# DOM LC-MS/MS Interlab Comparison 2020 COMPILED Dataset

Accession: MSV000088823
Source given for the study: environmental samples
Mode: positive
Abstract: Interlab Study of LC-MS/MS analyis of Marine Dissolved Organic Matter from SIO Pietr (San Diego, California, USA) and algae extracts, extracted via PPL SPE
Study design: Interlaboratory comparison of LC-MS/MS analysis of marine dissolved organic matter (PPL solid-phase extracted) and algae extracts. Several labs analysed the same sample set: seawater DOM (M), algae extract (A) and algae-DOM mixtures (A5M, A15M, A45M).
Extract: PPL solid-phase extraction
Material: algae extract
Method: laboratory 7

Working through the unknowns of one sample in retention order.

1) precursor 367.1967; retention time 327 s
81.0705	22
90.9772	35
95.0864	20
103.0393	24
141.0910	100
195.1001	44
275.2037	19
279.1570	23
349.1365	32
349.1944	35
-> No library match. No confident formula. Low-mass fragments fit 141.0910 C8H13O2+, 103.0393 C4H7O3+, 81.0705 C6H9+.

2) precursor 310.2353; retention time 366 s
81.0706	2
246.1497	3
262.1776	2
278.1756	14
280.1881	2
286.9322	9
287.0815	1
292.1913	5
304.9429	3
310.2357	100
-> The ion is C16H33NNaO3+. Another ion of the same compound would help confirm this.

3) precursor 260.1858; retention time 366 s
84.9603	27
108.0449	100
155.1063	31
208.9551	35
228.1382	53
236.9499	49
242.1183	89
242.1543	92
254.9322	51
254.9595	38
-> Main product ions: 155.1063 C9H15O2+, 108.0449 C6H6NO+. Ion formula probably C13H26NO4+.

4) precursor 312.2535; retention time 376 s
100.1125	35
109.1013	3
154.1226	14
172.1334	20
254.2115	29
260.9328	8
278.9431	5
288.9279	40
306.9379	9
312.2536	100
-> Ion formula probably C18H34NO3+. The call may need more than this one scan.

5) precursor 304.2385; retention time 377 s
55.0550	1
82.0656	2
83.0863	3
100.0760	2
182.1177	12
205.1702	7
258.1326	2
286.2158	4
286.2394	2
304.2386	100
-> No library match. No confident formula. Low-mass fragments fit 100.0760 C5H10NO+, 82.0656 C5H8N+.

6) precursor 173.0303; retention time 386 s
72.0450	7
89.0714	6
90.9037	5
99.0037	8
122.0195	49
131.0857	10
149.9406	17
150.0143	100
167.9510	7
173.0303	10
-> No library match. No confident formula.

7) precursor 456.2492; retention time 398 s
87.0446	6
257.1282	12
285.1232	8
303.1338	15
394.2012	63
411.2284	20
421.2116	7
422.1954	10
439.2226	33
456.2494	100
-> Main product ions: 411.2284 C24H31N2O4+, 257.1282 C15H17N2O2+. The ion is C25H34N3O5+.

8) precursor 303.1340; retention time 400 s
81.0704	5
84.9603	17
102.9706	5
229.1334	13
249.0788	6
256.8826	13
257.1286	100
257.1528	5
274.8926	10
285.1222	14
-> Fragments: 257.1286 C15H17N2O2+, 229.1334 C14H17N2O+, 81.0704 C6H9+. Likely formula C16H18N2O4 ([M+H]+, ion C16H19N2O4+).

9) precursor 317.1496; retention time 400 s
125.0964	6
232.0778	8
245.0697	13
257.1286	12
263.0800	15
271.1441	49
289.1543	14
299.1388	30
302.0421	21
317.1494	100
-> The ion is C17H21N2O4+. A better scan would help confirm this.

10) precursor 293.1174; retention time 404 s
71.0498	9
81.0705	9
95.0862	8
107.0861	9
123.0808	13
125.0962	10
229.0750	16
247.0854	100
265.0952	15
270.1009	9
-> Ion formula probably C19H17O3+. The call may need more than this one scan. Much of the strong signal is not assigned to this ion.

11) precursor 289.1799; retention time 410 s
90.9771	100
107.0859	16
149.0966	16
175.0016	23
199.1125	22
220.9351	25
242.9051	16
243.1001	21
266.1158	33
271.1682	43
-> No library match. No confident formula. Low-mass fragments fit 149.0966 C10H13O+, 107.0859 C8H11+.

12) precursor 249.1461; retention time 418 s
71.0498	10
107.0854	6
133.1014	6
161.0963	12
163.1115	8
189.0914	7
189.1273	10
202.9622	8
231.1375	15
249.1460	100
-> Likely formula C13H22O3 ([M+Na]+, ion C13H22NaO3+). Another ion of the same compound would help confirm this.

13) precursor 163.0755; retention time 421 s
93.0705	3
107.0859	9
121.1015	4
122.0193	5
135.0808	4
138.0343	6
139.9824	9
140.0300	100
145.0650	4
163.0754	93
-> The ion is C10H11O2+. A better scan would help confirm this.

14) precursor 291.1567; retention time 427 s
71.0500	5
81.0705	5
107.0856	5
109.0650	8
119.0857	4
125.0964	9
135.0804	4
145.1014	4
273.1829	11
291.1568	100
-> Fragment formulas: 125.0964 C8H13O+, 109.0650 C7H9O+, 107.0856 C8H11+. Likely formula C15H24O4 ([M+Na]+, ion C15H24NaO4+).

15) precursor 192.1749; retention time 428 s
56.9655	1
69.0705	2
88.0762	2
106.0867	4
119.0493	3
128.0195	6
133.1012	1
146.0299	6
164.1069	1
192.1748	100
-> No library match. No confident formula. Precursor loses C3H9N to 133.1012. Low-mass fragments fit 133.1012 C10H13+, 69.0705 C5H9+.

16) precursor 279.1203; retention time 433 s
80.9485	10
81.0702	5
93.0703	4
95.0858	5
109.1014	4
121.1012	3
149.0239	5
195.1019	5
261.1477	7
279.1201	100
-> The ion is C13H20NaO5+. Another ion of the same compound would help confirm this.

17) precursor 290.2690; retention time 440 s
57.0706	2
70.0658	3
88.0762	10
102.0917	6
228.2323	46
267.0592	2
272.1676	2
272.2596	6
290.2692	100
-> Assigned ions: 228.2323 C14H30NO+, 88.0762 C4H10NO+. Likely 2-[decyl-[2-(2-hydroxyethoxy)ethyl]amino]ethanol, CCCCCCCCCCN(CCO)CCOCCO or a close isomer (C16H35NO3, [M+H]+).
Structure candidates for C16H35NO3 [M+H]+, most likely first: 2-[decyl-[2-(2-hydroxyethoxy)ethyl]amino]ethanol, CCCCCCCCCCN(CCO)CCOCCO 0.71; other 0.29

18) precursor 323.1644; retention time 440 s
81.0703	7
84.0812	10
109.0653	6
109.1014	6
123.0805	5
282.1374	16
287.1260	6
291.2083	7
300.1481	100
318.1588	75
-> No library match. No confident formula. Low-mass fragments fit 109.1014 C8H13+, 84.0812 C5H10N+, 81.0703 C6H9+.

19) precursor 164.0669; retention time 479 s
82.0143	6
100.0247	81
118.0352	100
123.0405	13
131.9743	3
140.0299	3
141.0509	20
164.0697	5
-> Likely magnesium adduct ion: MgC6H10N3O+.

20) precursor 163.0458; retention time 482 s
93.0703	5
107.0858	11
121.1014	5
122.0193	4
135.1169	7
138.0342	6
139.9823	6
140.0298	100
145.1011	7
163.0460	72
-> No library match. No confident formula.

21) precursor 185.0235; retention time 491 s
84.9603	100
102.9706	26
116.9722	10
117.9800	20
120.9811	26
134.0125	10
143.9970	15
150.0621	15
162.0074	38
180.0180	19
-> Likely calcium adduct ion: CaC5H9N2O3+.

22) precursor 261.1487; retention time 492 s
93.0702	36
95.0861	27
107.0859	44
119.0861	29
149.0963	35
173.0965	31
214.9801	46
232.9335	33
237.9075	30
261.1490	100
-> Peaks explained: 173.0965 C12H13O+, 149.0963 C10H13O+, 119.0861 C9H11+, 107.0859 C8H11+, 95.0861 C7H11+, 93.0702 C7H9+. The ion is C16H21O3+.

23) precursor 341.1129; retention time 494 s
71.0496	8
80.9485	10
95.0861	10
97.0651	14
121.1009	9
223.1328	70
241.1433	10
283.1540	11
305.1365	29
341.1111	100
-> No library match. No confident formula. Precursor loses HCl to 305.1365. Low-mass fragments fit 97.0651 C6H9O+, 95.0861 C7H11+, 71.0496 C4H7O+.

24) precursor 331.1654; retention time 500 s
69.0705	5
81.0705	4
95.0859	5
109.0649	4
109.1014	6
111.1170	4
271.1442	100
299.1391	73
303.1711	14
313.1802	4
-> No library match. Candidate ion formulas, none certain: C18H23N2O4+, score 0.74. Top candidate: [M+H]+ of C18H22N2O4. If C18H23N2O4+: peaks explained: 299.1391 C17H19N2O3+, 271.1442 C16H19N2O2+. Precursor loses CO to 303.1711, CH4O to 299.1391, C2H4O2 to 271.1442.

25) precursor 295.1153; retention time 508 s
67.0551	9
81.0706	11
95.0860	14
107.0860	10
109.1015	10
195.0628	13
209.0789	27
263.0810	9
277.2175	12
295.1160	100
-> Fragment formulas: 209.0789 C9H14NaO4+, 195.0628 C8H12NaO4+, 95.0860 C7H11+. Ion formula probably C13H20NaO6+.

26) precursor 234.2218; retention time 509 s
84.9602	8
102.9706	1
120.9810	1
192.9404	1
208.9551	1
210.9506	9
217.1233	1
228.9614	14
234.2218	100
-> Ion formula probably C16H28N+. Another ion of the same compound would help confirm this.

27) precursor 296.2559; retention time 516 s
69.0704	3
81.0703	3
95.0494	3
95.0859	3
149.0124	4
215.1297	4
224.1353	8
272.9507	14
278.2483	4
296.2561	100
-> Ion formula probably C16H35NNaO2+. Another ion of the same compound would help confirm this.

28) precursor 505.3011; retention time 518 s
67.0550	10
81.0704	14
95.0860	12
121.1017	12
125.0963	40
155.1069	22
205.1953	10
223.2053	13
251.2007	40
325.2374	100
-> Assigned ions: 325.2374 C19H33O4+, 251.2007 C16H27O2+. Ion formula probably C25H45O10+.

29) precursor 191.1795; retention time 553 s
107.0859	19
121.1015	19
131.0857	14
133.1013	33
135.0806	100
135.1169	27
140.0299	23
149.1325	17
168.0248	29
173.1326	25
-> The ion is C14H23+.

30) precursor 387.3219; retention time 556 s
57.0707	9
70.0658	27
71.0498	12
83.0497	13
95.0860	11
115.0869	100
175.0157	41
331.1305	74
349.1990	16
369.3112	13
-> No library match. No confident formula. Precursor loses H2O to 369.3112. Low-mass fragments fit 115.0869 C5H11N2O+, 83.0497 C5H7O+, 70.0658 C4H8N+. Often a marker: 70.0658 (proline immonium); isomers are possible.
